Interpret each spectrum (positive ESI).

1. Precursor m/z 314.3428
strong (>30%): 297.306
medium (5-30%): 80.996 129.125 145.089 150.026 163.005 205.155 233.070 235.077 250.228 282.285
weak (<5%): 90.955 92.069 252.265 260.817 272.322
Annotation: Best ion formula, uncertain: C20H44NO+. This scan alone may not settle the call. Some main peaks are unassigned, so the spectrum may be mixed. Retention 11.4 min.

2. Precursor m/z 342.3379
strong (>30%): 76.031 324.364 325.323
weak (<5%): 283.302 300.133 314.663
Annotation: Composition C21H44NO2+; not identified further. This scan alone may not settle the call. Some main peaks are unassigned, so the spectrum may be mixed. Retention 11.4 min.

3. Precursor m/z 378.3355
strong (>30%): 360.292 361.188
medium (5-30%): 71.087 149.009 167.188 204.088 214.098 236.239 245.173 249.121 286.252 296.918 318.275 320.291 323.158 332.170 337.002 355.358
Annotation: Composition C22H45NNaO2+; not identified further. Another ion of the same compound would help confirm this. Some main peaks are unassigned, so the spectrum may be mixed. Retention 11.3 min.

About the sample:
Source: Homo sapiens
Acquired on: LTQ Orbitrap Velos
This injection: material: cells; strain: HEK293T; time: 48 h; treatment: viral protein NSP9 plasmid
Data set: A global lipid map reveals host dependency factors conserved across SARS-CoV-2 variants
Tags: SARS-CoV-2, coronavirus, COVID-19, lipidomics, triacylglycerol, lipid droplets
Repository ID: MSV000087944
